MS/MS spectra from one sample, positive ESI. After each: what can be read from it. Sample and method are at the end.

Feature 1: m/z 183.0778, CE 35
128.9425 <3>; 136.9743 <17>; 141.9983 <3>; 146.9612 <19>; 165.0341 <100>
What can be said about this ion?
Ion formula probably C6H16O4P+. Much of the strong signal is not assigned to this ion. The spectrum may be mixed. tR 1484 s.

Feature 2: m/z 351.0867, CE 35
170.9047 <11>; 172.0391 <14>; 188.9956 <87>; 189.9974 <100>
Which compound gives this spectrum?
Ranked ion formulas (unconfirmed): C12H21N2O6P2+ (85% of fragment height). tR 1667 s.

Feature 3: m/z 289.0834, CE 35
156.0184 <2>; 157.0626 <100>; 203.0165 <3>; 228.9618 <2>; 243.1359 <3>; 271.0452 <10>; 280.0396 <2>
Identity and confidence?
Ranked ion formulas (unconfirmed): C12H18O6P+ (46% of fragment height). tR 1564 s.

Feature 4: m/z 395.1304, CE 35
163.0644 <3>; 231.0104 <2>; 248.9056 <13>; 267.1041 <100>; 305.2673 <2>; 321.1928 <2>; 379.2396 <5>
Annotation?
Ranked ion formulas (unconfirmed): C23H23O4S+ (47% of fragment height); C18H24ClN4O2S+ (54% of fragment height). tR 1729 s.

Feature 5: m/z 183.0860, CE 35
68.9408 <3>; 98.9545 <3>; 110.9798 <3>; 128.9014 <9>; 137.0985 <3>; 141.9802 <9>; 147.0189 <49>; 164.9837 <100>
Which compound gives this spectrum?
Ion formula probably C6H15O6+. A better scan would help confirm this. Much of the strong signal is not assigned to this ion. The spectrum may be mixed. tR 1559 s.

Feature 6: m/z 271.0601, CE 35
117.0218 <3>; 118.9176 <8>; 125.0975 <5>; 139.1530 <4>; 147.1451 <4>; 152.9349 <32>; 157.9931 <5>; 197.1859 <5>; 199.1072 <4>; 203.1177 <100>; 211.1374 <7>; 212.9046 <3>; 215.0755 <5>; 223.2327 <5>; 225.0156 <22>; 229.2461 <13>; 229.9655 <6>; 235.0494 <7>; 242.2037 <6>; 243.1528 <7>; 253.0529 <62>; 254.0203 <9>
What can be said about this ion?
Ion formula probably C15H11O5+. Much of the strong signal is not assigned to this ion. tR 1441 s.

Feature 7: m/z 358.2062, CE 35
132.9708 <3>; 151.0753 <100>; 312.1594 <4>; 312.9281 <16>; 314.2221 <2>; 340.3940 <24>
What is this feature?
Ranked ion formulas (unconfirmed): C14H32NO9+ (40% of fragment height). tR 1581 s.

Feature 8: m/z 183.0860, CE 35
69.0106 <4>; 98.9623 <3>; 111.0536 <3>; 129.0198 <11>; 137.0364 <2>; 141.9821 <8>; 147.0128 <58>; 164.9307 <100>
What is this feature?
Ion formula probably C6H15O6+. A better scan would help confirm this. Much of the strong signal is not assigned to this ion. tR 1660 s.

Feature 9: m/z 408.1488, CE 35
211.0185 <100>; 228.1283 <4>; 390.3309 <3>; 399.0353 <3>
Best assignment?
Ranked ion formulas (unconfirmed): C23H23ClN3O2+ (63% of fragment height). tR 1607 s.

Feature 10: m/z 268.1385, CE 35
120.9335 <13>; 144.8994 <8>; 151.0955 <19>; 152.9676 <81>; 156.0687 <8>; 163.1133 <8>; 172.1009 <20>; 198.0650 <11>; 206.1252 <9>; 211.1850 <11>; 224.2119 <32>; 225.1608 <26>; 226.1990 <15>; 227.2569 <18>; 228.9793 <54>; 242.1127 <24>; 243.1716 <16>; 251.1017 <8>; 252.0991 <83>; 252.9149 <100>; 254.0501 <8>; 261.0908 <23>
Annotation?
No confident match or formula. tR 1577 s.

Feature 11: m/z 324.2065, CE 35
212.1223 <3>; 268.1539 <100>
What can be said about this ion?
Ion formula probably C20H26N3O+. A better scan would help confirm this. Much of the strong signal is not assigned to this ion. tR 1430 s.

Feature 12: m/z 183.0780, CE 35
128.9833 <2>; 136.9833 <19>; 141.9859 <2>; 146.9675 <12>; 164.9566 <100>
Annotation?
Ion formula probably C6H16O4P+. Much of the strong signal is not assigned to this ion. The spectrum may be mixed. tR 1486 s.

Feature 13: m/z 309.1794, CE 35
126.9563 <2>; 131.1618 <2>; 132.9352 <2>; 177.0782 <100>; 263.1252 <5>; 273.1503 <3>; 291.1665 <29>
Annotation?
Ranked ion formulas (unconfirmed): C16H25N2O4+ (31% of fragment height). Top candidate: [M+H]+ of C16H24N2O4. tR 1518 s.

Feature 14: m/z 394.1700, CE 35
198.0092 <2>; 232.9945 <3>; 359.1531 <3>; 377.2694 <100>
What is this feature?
Ion formula probably C16H28NO10+. Much of the strong signal is not assigned to this ion. tR 1628 s.

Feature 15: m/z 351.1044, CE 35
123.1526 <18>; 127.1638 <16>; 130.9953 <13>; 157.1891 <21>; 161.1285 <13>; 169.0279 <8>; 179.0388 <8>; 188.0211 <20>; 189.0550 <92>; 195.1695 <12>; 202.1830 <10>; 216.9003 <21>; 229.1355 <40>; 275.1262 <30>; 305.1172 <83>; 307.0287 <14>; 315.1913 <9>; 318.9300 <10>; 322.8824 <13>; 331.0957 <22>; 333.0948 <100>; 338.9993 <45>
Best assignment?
Ranked ion formulas (unconfirmed): C21H19O3S+ (32% of fragment height); C13H23N2O5S2+ (40% of fragment height). Precursor loses H2O to 333.0948. tR 1598 s.

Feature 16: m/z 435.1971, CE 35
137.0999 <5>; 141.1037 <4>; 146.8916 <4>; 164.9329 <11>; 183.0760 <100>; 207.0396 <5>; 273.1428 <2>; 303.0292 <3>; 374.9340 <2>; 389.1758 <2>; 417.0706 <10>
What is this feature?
Ranked ion formulas (unconfirmed): C18H31N2O10+ (37% of fragment height). tR 1490 s.

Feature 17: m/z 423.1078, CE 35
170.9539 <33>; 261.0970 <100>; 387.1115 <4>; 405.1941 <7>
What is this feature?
Ranked ion formulas (unconfirmed): C18H24NaO8S+ (81% of fragment height). tR 1592 s.

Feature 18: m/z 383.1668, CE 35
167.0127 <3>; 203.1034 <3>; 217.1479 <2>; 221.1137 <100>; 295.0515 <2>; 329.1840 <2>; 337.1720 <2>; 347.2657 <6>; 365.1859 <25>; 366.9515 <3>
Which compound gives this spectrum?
Precursor loses C6H10O5 to 221.1137. tR 1771 s.

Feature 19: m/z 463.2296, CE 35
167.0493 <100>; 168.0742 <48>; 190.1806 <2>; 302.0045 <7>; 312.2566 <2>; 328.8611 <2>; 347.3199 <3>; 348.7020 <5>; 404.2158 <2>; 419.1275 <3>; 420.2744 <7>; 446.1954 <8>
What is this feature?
No confident match or formula. tR 1802 s.

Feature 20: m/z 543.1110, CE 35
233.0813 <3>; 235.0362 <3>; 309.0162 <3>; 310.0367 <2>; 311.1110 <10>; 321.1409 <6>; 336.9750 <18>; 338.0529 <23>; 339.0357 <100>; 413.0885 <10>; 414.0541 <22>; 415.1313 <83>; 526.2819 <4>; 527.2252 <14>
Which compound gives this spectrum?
Ranked ion formulas (unconfirmed): C22H27N2O10S2+ (87% of fragment height). tR 1578 s.

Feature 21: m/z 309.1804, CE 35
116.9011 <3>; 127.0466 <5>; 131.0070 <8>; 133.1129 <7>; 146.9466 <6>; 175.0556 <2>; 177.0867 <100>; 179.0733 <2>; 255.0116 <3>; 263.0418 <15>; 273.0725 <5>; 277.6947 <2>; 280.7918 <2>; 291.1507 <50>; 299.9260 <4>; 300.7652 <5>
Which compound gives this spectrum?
Ion formula probably C16H25N2O4+. tR 1452 s.
Fragment ions: 177.0867: C6H13N2O4+

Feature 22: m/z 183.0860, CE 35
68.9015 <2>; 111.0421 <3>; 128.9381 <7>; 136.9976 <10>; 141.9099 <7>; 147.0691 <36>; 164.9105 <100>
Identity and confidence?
Ion formula probably C6H15O6+. Much of the strong signal is not assigned to this ion. The spectrum may be mixed. tR 1459 s.

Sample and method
Listed for the study as a whole: Petroselinum crispum, blank sample
Instrument: LTQ-FT (Thermo Fisher Scientific)
This injection: tissue: shoot; treatment: greenhouse grown, 15N labeled; cultivar: Paramount
Data set: LC-MS analysis of parsley
Repository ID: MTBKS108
